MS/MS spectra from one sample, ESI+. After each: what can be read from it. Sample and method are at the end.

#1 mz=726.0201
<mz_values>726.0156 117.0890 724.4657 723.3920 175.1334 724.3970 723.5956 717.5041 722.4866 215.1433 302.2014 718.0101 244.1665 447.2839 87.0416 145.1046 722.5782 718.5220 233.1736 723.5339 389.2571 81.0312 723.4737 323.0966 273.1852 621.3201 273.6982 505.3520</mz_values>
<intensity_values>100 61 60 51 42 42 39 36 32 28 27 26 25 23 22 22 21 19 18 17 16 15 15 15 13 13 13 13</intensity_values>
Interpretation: Formula: undetermined. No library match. RT 8.2 min.

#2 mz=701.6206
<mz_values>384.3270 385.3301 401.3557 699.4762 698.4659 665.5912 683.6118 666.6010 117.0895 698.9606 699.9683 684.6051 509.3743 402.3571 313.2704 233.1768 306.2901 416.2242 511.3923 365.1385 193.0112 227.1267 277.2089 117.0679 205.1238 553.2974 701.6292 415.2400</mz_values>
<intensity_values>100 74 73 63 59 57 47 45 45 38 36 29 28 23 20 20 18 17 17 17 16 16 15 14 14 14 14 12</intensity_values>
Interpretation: Tentative composition C44H81N2O4+. RT 8.2 min.

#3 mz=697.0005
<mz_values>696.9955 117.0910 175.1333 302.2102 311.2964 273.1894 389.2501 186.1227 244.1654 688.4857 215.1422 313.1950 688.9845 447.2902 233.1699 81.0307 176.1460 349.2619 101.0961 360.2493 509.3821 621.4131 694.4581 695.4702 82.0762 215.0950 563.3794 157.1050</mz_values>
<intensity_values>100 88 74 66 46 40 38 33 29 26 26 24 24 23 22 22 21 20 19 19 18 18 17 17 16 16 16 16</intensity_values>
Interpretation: By mass alone: 117.0910 C6H13O2+, 101.0961 C6H13O+. Formula: undetermined. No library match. RT 8.0 min.

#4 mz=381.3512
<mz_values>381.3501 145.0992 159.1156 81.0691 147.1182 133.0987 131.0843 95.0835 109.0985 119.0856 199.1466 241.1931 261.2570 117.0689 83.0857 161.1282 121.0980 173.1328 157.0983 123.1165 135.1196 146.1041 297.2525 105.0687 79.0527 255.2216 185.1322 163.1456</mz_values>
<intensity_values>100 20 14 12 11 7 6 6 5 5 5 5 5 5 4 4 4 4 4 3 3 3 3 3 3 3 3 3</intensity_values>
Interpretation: Tentative composition C28H45+. This scan alone may not settle the call. RT 8.1 min.
Peak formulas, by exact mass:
381.3501 = C28H45+ precursor
261.2570 = C19H33+
241.1931 = C18H25+
199.1466 = C15H19+
185.1322 = C14H17+
159.1156 = C12H15+
145.0992 = C11H13+
131.0843 = C10H11+
123.1165 = C9H15+
119.0856 = C9H11+
117.0689 = C9H9+
105.0687 = C8H9+
83.0857 = C6H11+
81.0691 = C6H9+
79.0527 = C6H7+

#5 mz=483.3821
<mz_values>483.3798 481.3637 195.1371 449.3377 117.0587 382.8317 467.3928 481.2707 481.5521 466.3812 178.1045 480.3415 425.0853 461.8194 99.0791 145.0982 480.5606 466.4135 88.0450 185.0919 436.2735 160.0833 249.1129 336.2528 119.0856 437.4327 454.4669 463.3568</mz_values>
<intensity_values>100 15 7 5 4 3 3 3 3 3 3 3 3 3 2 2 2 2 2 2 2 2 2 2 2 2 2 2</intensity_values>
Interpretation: Tentative composition C32H51O3+. This scan alone may not settle the call. RT 8.3 min.

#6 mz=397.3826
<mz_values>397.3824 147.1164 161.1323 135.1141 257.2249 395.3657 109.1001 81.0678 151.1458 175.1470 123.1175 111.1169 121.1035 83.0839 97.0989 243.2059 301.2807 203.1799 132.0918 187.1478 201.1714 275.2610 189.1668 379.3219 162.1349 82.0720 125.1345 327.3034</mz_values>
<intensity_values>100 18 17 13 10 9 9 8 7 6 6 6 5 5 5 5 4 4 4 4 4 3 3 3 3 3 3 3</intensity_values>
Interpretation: Ion formula C29H49+; adduct and structure open. RT 8.3 min.

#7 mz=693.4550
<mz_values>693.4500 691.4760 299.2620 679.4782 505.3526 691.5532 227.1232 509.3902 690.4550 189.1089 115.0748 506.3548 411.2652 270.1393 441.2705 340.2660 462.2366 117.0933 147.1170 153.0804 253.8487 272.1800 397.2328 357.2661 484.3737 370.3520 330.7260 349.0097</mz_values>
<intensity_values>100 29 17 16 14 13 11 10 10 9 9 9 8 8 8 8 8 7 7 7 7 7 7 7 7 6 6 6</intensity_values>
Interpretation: Ion formula C37H66NaO10+; adduct and structure open. This scan alone may not settle the call. RT 8.1 min.

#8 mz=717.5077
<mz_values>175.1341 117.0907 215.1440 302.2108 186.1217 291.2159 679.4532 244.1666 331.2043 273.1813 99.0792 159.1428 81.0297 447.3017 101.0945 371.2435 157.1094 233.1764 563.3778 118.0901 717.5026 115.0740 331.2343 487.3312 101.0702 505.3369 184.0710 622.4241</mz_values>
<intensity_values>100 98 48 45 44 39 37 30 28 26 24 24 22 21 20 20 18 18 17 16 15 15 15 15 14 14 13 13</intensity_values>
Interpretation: By mass alone: 117.0907 C6H13O2+, 101.0702 C4H9N2O+. Formula: undetermined. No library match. RT 8.2 min.

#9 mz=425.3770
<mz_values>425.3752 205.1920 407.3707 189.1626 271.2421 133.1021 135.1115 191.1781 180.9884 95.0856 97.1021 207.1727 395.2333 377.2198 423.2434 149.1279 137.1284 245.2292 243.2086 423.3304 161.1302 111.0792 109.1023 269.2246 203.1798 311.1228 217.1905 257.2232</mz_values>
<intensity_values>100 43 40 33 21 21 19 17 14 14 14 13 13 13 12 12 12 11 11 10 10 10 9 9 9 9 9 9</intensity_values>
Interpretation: Ion formula C30H49O+; adduct and structure open. RT 8.1 min.

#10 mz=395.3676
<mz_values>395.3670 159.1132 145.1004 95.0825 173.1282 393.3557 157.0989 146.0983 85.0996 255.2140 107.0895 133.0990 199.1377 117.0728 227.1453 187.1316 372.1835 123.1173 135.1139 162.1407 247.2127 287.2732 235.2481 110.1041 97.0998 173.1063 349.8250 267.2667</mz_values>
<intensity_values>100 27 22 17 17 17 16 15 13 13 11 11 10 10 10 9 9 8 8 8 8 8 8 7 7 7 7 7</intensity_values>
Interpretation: Tentative composition C29H47+. This scan alone may not settle the call. Much of the strong signal is not assigned to this ion. RT 8.1 min.

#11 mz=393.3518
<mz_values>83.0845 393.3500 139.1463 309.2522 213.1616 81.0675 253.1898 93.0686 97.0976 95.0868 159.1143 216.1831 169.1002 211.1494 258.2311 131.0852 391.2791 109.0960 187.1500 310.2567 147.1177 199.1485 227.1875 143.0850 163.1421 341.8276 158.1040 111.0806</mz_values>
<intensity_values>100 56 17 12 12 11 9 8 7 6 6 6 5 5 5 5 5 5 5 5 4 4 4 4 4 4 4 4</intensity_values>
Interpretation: Tentative composition C29H45+. This scan alone may not settle the call. RT 8.2 min.
Peak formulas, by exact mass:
393.3500 = C29H45+ precursor
213.1616 = C16H21+
169.1002 = C13H13+
143.0850 = C11H11+
139.1463 = C10H19+
131.0852 = C10H11+
93.0686 = C7H9+
83.0845 = C6H11+

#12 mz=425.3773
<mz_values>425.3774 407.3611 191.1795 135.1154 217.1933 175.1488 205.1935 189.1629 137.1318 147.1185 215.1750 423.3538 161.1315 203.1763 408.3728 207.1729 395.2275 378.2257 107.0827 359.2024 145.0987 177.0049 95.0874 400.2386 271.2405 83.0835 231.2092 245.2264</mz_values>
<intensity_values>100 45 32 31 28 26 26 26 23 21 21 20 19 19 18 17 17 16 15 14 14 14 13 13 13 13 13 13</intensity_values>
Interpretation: Ion formula C30H49O+; adduct and structure open. RT 8.1 min.

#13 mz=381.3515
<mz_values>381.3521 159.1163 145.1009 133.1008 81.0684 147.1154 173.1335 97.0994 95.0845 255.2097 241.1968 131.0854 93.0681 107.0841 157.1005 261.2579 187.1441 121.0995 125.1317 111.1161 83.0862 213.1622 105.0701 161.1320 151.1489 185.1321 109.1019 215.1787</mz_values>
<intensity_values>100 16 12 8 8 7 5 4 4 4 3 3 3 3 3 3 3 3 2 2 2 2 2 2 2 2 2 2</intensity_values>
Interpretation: Formula candidates: C28H45+, score 0.73. If C28H45+: fragment formulas: 255.2097 C19H27+, 215.1787 C16H23+, 213.1622 C16H21+, 185.1321 C14H17+, 161.1320 C12H17+, 159.1163 C12H15+, 157.1005 C12H13+, 147.1154 C11H15+, 145.1009 C11H13+, 133.1008 C10H13+, 131.0854 C10H11+, 125.1317 C9H17+, 121.0995 C9H13+, 111.1161 C8H15+, 107.0841 C8H11+, 105.0701 C8H9+, 95.0845 C7H11+, 81.0684 C6H9+. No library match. RT 8.1 min.

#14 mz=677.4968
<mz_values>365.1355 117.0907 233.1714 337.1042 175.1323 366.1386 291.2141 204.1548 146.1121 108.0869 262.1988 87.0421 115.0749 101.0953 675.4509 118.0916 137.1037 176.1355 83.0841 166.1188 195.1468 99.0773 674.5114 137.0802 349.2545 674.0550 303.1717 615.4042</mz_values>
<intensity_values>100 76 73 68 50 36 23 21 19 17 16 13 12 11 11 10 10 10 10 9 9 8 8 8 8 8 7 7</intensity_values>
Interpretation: Tentative composition C40H69O8+. RT 8.0 min.

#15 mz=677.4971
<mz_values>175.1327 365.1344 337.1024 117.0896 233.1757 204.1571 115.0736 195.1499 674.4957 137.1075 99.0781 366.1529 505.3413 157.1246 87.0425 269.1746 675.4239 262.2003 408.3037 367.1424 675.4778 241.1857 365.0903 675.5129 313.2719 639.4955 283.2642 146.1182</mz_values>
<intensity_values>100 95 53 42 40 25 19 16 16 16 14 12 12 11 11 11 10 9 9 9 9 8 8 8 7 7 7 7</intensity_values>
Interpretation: Tentative composition C40H69O8+. This scan alone may not settle the call. RT 8.0 min.

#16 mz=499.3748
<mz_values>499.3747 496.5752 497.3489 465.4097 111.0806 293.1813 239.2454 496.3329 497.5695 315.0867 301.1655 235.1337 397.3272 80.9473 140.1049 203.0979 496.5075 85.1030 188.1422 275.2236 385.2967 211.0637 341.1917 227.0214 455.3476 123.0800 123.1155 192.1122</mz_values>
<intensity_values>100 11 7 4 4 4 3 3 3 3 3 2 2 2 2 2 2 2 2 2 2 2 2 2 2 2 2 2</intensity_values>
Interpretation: Tentative composition C30H52NaO4+. This scan alone may not settle the call. RT 8.1 min.

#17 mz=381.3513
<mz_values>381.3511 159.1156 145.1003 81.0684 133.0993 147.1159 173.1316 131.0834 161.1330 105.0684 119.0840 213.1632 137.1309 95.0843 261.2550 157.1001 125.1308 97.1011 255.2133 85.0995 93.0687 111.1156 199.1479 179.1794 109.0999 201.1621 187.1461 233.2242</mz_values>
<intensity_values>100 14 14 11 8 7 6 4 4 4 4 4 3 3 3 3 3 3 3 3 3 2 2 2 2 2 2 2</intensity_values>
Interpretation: C28H45+; most likely C28H48O2 as [M+H-2H2O]+. No structure assigned. Class: Steroids and steroid derivatives. RT 8.1 min.
Peak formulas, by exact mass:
381.3511 = C28H45+ precursor
261.2550 = C19H33+
233.2242 = C17H29+
213.1632 = C16H21+
201.1621 = C15H21+
199.1479 = C15H19+
187.1461 = C14H19+
173.1316 = C13H17+
159.1156 = C12H15+
157.1001 = C12H13+
147.1159 = C11H15+
145.1003 = C11H13+
137.1309 = C10H17+
133.0993 = C10H13+
125.1308 = C9H17+
119.0840 = C9H11+
111.1156 = C8H15+
109.0999 = C8H13+
105.0684 = C8H9+
97.1011 = C7H13+
95.0843 = C7H11+
93.0687 = C7H9+
81.0684 = C6H9+
Possible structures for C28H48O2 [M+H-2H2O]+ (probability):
CC(C)C(C)CCC(C)C1CCC2C3C(O)C=C4CC(O)CCC4(C)C3CCC12C, p=0.10
other, p=0.90

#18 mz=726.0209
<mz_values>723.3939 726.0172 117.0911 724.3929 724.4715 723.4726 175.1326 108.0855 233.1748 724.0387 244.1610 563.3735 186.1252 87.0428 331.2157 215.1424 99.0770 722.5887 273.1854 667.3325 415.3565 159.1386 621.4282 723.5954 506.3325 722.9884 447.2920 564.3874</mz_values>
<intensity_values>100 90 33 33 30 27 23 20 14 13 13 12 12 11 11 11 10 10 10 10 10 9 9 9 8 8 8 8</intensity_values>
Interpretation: By mass alone: 117.0911 C6H13O2+, 87.0428 C4H7O2+. Formula: undetermined. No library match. RT 8.3 min.

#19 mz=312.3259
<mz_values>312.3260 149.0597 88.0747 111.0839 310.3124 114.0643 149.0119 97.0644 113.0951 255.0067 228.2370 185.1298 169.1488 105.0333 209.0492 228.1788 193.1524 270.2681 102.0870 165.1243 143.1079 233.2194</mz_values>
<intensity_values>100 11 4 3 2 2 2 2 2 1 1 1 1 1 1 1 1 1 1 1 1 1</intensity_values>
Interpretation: Tentative composition C20H42NO+. This scan alone may not settle the call. RT 8.3 min.

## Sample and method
Organism or sample type: Homo sapiens
Mass spectrometer: maXis
Study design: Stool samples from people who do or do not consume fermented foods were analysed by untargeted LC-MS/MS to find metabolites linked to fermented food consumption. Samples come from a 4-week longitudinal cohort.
Material: feces
Project: Danone fermentation study
Accession: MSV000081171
